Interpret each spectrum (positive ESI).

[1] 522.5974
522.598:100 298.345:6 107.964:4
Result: Tentative composition C36H76N+. A better scan would help confirm this. Retention time: 9.2 min.
Fragment ions: m/z 298.345 C20H44N+; m/z 522.598 precursor
Structure candidates for C36H75N [M+H]+, most likely first: N,N-Didodecyl-1-dodecanamine, CCCCCCCCCCCCN(CCCCCCCCCCCC)CCCCCCCCCCCC 23%; not listed 77%

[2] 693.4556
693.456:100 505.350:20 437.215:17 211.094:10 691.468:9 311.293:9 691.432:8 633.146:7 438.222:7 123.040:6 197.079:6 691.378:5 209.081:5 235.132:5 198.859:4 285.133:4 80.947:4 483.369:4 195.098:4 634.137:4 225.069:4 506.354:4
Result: Tentative composition C37H66NaO10+. Retention time: 9.5 min.
Fragment ions: m/z 209.081 C11H13O4+; m/z 211.094 C9H16NaO4+; m/z 235.132 C14H19O3+; m/z 285.133 C14H21O6+; m/z 311.293 C20H39O2+; m/z 437.215 C21H34NaO8+; m/z 438.222 C21H35NaO8+•; m/z 483.369 C28H51O6+; m/z 693.456 precursor

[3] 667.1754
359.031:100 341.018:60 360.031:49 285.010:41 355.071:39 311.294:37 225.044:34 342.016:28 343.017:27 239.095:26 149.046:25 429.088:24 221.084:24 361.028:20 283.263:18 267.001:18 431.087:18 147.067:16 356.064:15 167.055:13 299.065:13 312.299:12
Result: Likely siloxane background ion. Retention time: 10.0 min.

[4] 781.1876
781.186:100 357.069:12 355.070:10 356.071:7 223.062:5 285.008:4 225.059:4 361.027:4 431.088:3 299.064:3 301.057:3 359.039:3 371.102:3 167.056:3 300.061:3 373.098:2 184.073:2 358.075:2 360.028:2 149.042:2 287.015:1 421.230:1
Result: Likely siloxane background ion. A better scan would help confirm this. Retention time: 10.5 min.

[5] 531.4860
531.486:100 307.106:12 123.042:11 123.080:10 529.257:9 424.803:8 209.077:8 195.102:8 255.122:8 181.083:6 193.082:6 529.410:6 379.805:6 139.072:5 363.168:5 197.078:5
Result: Ion formula C32H64N2NaO2+; adduct and structure open. This ion alone may not settle the call. Retention time: 11.1 min.

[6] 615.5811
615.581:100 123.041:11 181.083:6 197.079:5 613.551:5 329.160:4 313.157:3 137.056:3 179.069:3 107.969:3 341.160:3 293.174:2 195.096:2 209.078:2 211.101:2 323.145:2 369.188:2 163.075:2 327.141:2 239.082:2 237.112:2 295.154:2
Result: Ion formula C38H76N2NaO2+; adduct and structure open. This ion alone may not settle the call. Retention time: 11.7 min.

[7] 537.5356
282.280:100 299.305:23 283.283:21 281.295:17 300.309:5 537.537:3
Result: [M+H]+ of C34H68N2O2; a weak lead is N-[2-(hexadecanoylamino)ethyl]hexadecanamide, CCCCCCCCCCCCCCCC(=O)NCCNC(=O)CCCCCCCCCCCCCCC or something close to it. Retention time: 11.9 min.
Fragment ions: m/z 281.295 C18H37N2+; m/z 282.280 C18H36NO+; m/z 299.305 C18H39N2O+; m/z 537.537 precursor
Structure candidates for C34H68N2O2 [M+H]+, most likely first: N-[2-(hexadecanoylamino)ethyl]hexadecanamide, CCCCCCCCCCCCCCCC(=O)NCCNC(=O)CCCCCCCCCCCCCCC 68%; not listed 32%

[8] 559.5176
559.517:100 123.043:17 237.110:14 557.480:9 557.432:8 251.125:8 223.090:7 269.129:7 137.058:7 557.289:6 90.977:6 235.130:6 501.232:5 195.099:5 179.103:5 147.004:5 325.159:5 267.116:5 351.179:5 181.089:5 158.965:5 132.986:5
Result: Likely inorganic or metal-containing ion. A better scan would help confirm this. Retention time: 12.5 min.

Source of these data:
Source: Homo sapiens
MS platform: maXis
Preparation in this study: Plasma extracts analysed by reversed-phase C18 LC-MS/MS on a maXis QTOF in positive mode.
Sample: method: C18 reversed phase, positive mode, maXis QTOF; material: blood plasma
Title: ONR - Human-Plasma - QTOF
